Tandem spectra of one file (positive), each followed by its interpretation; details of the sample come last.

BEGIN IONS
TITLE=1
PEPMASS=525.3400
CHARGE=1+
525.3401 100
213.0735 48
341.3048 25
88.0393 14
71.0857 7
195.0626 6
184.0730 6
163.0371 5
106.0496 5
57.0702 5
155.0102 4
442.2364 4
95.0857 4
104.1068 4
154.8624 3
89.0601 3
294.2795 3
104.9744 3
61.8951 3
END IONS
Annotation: Low-mass fragments fit 106.0496 C3H8NO3+, 104.1068 C5H14NO+, 95.0857 C7H11+, 89.0601 C4H9O2+, 88.0393 C3H6NO2+, 71.0857 C5H11+, 57.0702 C4H9+. Formula: undetermined. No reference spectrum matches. Observed at 477 s.

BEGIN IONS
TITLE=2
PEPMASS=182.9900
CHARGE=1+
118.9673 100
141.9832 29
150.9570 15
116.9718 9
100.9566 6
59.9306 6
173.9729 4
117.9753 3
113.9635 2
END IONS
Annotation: Likely inorganic or metal-containing ion. (p = 0.80). Observed at 544 s.

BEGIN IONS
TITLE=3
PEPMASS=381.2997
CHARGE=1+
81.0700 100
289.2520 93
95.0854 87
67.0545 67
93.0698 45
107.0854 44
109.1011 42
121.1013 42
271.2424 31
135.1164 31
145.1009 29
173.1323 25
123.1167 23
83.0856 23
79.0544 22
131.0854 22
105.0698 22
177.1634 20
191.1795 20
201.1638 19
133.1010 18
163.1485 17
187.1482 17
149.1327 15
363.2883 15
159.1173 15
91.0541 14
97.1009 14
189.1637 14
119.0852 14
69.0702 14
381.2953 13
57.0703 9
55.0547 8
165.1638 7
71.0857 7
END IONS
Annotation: Ion C23H41O4+, likely [M+H]+ of C23H40O4; structure open. Class: Glycerolipids. (p = 0.97). Observed at 453 s.
Annotated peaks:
381.2953 precursor
363.2883 C23H39O3+ loss of H2O
289.2520 C20H33O+ loss of C3H8O3
271.2424 C20H31+ loss of C3H10O4
201.1638 C15H21+ loss of C8H20O4
191.1795 C14H23+ loss of C9H18O4
189.1637 C14H21+ loss of C9H20O4
187.1482 C14H19+ loss of C9H22O4
177.1634 C13H21+
173.1323 C13H17+
165.1638 C12H21+
163.1485 C12H19+
159.1173 C12H15+
149.1327 C11H17+
145.1009 C11H13+
135.1164 C10H15+
133.1010 C10H13+
131.0854 C10H11+
123.1167 C9H15+
121.1013 C9H13+
119.0852 C9H11+
109.1011 C8H13+
107.0854 C8H11+
105.0698 C8H9+
97.1009 C7H13+
95.0854 C7H11+
93.0698 C7H9+
91.0541 C7H7+
83.0856 C6H11+
81.0700 C6H9+
79.0544 C6H7+
71.0857 C5H11+
69.0702 C5H9+
67.0545 C5H7+
57.0703 C4H9+
55.0547 C4H7+

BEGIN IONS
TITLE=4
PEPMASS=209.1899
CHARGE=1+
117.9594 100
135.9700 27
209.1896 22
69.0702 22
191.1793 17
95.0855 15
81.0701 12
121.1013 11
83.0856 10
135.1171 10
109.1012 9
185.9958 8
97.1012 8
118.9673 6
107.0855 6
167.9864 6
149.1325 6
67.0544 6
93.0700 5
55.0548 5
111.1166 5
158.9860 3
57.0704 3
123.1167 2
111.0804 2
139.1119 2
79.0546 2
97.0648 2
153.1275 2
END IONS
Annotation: Ion formula C14H25O+; adduct and structure open. Much of the strong signal is not assigned to this ion. Observed at 499 s.

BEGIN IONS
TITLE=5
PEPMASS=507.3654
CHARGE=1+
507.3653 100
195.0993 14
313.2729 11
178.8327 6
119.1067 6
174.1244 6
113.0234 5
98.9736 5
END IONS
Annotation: Ion formula probably C28H52NaO6+. Observed at 534 s.
Annotated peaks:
507.3653 precursor
313.2729 C19H37O3+ loss of C9H15NaO3
195.0993 C9H16NaO3+
119.1067 C6H15O2+
113.0234 C5H5O3+

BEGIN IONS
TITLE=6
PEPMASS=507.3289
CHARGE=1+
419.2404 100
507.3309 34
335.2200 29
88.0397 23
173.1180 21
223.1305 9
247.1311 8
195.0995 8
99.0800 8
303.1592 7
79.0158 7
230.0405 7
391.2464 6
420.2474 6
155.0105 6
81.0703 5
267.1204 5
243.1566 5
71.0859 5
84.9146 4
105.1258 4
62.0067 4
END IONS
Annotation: Low-mass fragments fit 99.0800 C6H11O+, 88.0397 C3H6NO2+, 81.0703 C6H9+. Formula: undetermined. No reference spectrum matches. Observed at 459 s.

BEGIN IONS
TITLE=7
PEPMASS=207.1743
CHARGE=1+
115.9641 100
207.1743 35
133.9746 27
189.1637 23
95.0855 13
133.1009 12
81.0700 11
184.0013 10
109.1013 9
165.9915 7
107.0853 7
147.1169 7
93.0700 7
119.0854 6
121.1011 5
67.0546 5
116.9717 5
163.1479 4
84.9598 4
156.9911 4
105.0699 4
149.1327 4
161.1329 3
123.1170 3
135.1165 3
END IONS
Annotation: Ion C14H23O+, likely [M+H]+ of C14H22O; structure open. Much of the strong signal is not assigned to this ion. Observed at 471 s.

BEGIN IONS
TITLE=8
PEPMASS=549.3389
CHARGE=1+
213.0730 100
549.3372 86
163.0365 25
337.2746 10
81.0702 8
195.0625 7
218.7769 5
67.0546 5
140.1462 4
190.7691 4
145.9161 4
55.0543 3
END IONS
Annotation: Low-mass fragments fit 81.0702 C6H9+, 67.0546 C5H7+. Tentative formulas, best first: C29H50NaO8+ 0.42. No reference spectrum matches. Observed at 453 s.

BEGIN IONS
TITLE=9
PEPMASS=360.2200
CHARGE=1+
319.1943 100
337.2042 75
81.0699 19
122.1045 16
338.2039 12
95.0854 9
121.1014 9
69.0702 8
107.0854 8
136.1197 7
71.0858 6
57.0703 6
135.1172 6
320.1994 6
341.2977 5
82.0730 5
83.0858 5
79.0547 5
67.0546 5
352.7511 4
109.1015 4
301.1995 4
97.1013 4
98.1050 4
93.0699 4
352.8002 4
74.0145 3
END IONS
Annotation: Low-mass fragments fit 135.1172 C10H15+, 121.1014 C9H13+, 107.0854 C8H11+, 95.0854 C7H11+, 83.0858 C6H11+, 81.0699 C6H9+, 71.0858 C5H11+, 69.0702 C5H9+, 57.0703 C4H9+. Formula: undetermined. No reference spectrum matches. Observed at 472 s.

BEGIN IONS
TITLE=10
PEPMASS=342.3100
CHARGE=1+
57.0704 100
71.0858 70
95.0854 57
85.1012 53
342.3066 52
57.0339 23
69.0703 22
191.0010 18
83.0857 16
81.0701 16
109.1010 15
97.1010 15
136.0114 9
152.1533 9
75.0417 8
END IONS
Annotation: Low-mass fragments fit 109.1010 C8H13+, 97.1010 C7H13+, 95.0854 C7H11+, 85.1012 C6H13+, 83.0857 C6H11+, 81.0701 C6H9+, 71.0858 C5H11+, 69.0703 C5H9+, 57.0704 C4H9+, 57.0339 C3H5O+. Tentative formulas, best first: C19H40N3O2+ 0.13. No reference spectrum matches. Observed at 499 s.

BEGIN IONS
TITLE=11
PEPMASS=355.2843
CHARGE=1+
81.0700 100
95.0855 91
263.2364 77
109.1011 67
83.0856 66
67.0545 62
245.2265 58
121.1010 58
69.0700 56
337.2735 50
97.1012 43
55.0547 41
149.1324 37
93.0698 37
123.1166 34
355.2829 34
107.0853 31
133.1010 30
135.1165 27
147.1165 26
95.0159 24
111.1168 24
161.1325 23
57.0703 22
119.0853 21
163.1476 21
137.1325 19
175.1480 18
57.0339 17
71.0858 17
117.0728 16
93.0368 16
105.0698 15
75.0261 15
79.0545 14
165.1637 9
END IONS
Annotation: Ion C21H39O4+, likely [M+H]+ of C21H38O4; structure open. (p = 0.96). Observed at 462 s.
Annotated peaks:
355.2829 precursor
337.2735 C21H37O3+ loss of H2O
263.2364 C18H31O+ loss of C3H8O3
245.2265 C18H29+ loss of C3H10O4
175.1480 C13H19+ loss of C8H20O4
165.1637 C12H21+ loss of C9H18O4
163.1476 C12H19+ loss of C9H20O4
161.1325 C12H17+ loss of C9H22O4
149.1324 C11H17+
147.1165 C11H15+
137.1325 C10H17+
135.1165 C10H15+
133.1010 C10H13+
123.1166 C9H15+
121.1010 C9H13+
119.0853 C9H11+
111.1168 C8H15+
109.1011 C8H13+
107.0853 C8H11+
105.0698 C8H9+
97.1012 C7H13+
95.0855 C7H11+
93.0698 C7H9+
83.0856 C6H11+
81.0700 C6H9+
79.0545 C6H7+
71.0858 C5H11+
69.0700 C5H9+
67.0545 C5H7+
57.0703 C4H9+
57.0339 C3H5O+
55.0547 C4H7+

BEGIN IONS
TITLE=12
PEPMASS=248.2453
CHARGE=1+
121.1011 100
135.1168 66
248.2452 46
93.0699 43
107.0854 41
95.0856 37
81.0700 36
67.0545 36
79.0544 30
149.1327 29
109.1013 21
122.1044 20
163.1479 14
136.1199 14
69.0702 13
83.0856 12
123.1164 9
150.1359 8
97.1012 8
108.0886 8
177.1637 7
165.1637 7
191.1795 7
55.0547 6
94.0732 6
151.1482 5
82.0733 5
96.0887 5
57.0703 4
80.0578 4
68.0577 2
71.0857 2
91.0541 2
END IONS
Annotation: Ion formula probably C18H31+. The selected precursor is its M+1 isotope peak. (p = 0.81). Observed at 470 s.

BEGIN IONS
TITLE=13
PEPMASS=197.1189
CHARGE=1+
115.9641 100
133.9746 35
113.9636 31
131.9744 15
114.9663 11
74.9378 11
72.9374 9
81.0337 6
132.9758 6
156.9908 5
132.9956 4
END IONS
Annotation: Likely inorganic or metal-containing ion. (p = 0.80). Observed at 477 s.

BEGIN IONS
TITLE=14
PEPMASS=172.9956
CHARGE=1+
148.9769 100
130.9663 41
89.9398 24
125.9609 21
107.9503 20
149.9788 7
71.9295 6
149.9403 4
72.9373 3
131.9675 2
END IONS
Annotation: Likely inorganic or metal-containing ion. (p = 0.80). Observed at 721 s.

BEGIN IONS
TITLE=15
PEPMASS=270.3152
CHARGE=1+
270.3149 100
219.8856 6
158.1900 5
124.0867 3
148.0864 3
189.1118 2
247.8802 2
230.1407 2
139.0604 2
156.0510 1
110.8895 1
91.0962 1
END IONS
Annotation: Low-mass fragments fit 158.1900 C10H24N+. Formula: undetermined. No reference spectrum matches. Observed at 708 s.

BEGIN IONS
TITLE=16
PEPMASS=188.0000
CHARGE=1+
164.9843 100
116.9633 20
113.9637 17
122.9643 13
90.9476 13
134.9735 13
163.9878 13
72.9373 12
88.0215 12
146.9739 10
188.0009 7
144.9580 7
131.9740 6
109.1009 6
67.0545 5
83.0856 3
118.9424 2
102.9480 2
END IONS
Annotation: Likely inorganic or metal-containing ion. (p = 0.80). Observed at 457 s.

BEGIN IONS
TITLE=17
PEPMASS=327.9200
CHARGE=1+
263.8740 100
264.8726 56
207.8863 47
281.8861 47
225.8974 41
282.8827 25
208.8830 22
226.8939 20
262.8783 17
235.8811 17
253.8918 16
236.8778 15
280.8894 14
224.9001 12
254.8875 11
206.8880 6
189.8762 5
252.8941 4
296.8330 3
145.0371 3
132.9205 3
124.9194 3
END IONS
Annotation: Likely inorganic or metal-containing ion. (p = 0.80). Observed at 712 s.

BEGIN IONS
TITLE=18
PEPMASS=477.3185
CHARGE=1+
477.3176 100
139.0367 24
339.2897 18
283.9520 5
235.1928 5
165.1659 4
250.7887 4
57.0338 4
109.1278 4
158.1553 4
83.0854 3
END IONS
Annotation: Ion formula probably C26H46NaO6+. Another ion of the same compound would help confirm this. (p = 0.80). Observed at 501 s.
Annotated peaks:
477.3176 precursor
339.2897 C21H39O3+ loss of C5H7NaO3
139.0367 C5H8NaO3+
83.0854 C6H11+
57.0338 C3H5O+

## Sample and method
Organism: Mus musculus
Acquired on: Q Exactive
Sex: female
Material: ovary
Method: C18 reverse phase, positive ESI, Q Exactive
Extract: methanol-water (1:1)
Title: ABX 3D Mouse Plates 17-21
MassIVE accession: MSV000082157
